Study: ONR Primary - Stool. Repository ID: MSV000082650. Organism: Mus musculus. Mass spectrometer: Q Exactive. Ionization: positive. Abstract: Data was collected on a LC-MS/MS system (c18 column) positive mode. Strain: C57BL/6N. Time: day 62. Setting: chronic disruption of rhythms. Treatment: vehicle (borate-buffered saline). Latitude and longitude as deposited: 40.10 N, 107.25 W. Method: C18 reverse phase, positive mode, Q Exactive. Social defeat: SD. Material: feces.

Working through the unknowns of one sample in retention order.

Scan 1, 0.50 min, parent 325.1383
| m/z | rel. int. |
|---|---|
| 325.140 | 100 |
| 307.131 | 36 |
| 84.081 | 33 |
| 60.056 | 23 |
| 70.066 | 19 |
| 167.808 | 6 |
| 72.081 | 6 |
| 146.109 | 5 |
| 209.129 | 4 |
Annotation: Tentative composition C15H21N2O6+. This scan alone may not settle the call.
Peaks:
- 325.140 C15H21N2O6+ precursor
- 209.129 C11H17N2O2+ (C4H4O4 lost)
- 146.109 C11H14+•
- 84.081 C5H10N+
- 72.081 C4H10N+
- 70.066 C4H8N+

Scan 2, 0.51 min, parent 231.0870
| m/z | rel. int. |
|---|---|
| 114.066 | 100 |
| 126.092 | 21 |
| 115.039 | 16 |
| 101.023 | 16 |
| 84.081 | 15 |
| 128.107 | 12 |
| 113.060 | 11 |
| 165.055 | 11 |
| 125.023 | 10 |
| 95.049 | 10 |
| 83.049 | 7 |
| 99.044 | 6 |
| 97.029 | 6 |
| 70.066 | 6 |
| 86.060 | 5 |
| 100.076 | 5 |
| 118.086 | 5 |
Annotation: Fragments with one fitting formula: 126.092 C7H12NO+, 125.023 C6H5O3+, 115.039 C5H7O3+, 114.066 C4H8N3O+, 113.060 C6H9O2+, 101.023 C4H5O3+, 100.076 C5H10NO+, 99.044 C5H7O2+, 97.029 C5H5O2+, 95.049 C6H7O+, 86.060 C4H8NO+, 84.081 C5H10N+, 83.049 C5H7O+, 70.066 C4H8N+. Possible markers: 84.081 (lysine or pipecolate immonium). Formula: undetermined. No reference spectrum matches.

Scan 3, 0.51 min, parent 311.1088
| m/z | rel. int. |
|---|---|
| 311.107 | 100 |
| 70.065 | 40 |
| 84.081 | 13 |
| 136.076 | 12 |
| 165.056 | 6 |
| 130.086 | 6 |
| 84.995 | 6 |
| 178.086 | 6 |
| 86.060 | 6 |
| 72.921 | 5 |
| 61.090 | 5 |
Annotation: Fragments with one fitting formula: 86.060 C4H8NO+, 84.081 C5H10N+, 70.065 C4H8N+. Possible markers: 84.081 (lysine or pipecolate immonium), 70.065 (proline immonium). Formula: undetermined. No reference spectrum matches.

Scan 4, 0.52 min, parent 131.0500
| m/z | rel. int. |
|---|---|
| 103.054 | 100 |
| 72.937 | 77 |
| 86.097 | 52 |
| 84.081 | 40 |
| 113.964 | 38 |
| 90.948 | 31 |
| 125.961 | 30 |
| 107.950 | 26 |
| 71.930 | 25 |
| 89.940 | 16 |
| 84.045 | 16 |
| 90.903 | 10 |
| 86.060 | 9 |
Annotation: Neutral losses: CO to 103.054. Fragments with one fitting formula: 103.054 C8H7+, 84.081 C5H10N+. Possible markers: 84.081 (lysine or pipecolate immonium). Formula: undetermined. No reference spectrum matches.

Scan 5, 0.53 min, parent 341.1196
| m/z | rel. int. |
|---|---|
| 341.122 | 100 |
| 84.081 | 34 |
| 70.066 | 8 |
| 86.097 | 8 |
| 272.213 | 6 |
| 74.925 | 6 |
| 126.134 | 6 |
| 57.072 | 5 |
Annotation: Fragments with one fitting formula: 86.097 C5H12N+, 84.081 C5H10N+, 70.066 C4H8N+. Possible markers: 86.097 (leucine or isoleucine immonium), 84.081 (lysine or pipecolate immonium), 70.066 (proline immonium). Formula: undetermined. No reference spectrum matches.

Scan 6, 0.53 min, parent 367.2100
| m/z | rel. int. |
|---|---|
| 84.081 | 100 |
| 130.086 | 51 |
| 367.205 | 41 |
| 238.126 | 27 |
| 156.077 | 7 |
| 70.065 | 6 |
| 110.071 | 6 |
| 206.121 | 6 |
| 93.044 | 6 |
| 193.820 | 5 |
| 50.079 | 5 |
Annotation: Fragments with one fitting formula: 156.077 C6H10N3O2+, 130.086 C6H12NO2+, 110.071 C5H8N3+, 84.081 C5H10N+, 70.065 C4H8N+. Possible markers: 84.081 (lysine or pipecolate immonium). Formula: undetermined. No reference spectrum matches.

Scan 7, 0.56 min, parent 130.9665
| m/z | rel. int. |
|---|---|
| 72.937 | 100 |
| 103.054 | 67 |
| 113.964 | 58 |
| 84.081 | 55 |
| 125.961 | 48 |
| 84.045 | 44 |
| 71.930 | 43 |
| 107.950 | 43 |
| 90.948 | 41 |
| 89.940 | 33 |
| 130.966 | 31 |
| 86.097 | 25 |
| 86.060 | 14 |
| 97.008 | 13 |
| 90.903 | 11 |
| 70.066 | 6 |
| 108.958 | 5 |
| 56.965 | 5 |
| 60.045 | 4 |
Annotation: Reads as iron adduct ion (FeC2H5NO2+).

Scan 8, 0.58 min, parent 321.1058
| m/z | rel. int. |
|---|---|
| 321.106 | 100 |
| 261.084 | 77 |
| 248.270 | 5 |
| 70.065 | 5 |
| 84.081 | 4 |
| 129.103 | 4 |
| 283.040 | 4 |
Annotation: Tentative composition C13H18N2NaO6+. This scan alone may not settle the call.
Peaks:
- 321.106 C13H18N2NaO6+ precursor
- 261.084 C11H14N2NaO4+ (C2H4O2 lost)
- 129.103 C6H13N2O+ (C7H5NaO5 lost)
- 84.081 C5H10N+
- 70.065 C4H8N+

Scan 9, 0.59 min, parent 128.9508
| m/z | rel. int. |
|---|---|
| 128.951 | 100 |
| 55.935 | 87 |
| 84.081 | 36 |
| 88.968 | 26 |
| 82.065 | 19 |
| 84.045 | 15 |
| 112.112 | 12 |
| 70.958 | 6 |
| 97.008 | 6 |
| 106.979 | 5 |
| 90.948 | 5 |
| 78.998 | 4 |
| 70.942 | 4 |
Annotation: Likely inorganic or metal-containing ion.

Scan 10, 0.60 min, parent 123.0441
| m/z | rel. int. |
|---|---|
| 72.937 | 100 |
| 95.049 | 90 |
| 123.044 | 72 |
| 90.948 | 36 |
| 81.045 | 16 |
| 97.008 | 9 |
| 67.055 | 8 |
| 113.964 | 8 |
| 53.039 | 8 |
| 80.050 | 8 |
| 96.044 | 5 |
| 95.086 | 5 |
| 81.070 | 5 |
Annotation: C7H7O2+; most likely C7H6O2 as [M+H]+. No structure assigned.

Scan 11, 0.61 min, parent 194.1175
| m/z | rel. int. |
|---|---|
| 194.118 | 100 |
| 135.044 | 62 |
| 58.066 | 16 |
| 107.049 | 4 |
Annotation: [M]+ of C11H16NO2; best candidate, uncertain: (4-carboxyphenyl)methyl-trimethylazanium, C[N+](C)(C)Cc1ccc(C(=O)O)cc1.
Peaks:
- 194.118 C11H16NO2+ precursor
- 135.044 C8H7O2+ (C3H9N lost)
- 107.049 C7H7O+ (C4H9NO lost)
- 58.066 C3H8N+ (C8H8O2 lost)
Structure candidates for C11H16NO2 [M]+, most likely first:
- (4-carboxyphenyl)methyl-trimethylazanium, C[N+](C)(C)Cc1ccc(C(=O)O)cc1 (58%)
- (3-carboxyphenyl)methyl-trimethylazanium, C[N+](C)(C)Cc1cccc(C(=O)O)c1 (6%)
- not listed (36%)

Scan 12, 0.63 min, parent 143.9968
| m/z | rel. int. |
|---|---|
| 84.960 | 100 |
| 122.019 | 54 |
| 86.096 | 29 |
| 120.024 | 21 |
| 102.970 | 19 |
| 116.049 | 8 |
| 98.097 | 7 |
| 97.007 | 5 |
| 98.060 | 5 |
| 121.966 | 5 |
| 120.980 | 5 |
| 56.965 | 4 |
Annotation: Likely inorganic or metal-containing ion. This scan alone may not settle the call.

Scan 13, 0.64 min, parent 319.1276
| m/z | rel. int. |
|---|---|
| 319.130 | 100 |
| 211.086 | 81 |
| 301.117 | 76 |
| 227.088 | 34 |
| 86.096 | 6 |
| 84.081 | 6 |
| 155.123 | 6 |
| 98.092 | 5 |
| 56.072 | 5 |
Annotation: C16H19N2O5+; most likely C16H18N2O5 as [M+H]+. No structure assigned. This scan alone may not settle the call.
Peaks:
- 319.130 C16H19N2O5+ precursor
- 301.117 C16H17N2O4+ (H2O lost)
- 211.086 C13H11N2O+ (C3H8O4 lost)
- 86.096 C5H12N+
- 84.081 C5H10N+
Structure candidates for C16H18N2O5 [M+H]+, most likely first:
- 1-(9H-pyrido[3,4-b]indol-1-yl)pentane-1,2,3,4,5-pentol, OCC(O)C(O)C(O)C(O)c1nccc2c1[nH]c1ccccc12 (in silico) (8%)
- OCc1cc2c([nH]c3ccccc32)c(C(O)C(O)C(O)CO)n1 (4%)
- 1-(1H-perimidin-2-yl)pentane-1,2,3,4,5-pentol, OCC(O)C(O)C(O)C(O)C1=Nc2cccc3cccc(c23)N1 (3%)
- not listed (85%)

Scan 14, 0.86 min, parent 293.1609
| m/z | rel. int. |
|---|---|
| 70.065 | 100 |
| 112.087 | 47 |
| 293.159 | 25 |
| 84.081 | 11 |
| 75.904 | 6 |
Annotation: Tentative composition C14H21N4O3+.
Peaks:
- 293.159 C14H21N4O3+ precursor
- 112.087 C5H10N3+ (C9H11NO3 lost)
- 84.081 C5H10N+
- 70.065 C4H8N+

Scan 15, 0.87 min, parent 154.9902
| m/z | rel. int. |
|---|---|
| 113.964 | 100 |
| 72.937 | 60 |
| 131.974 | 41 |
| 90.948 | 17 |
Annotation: Likely inorganic or metal-containing ion.
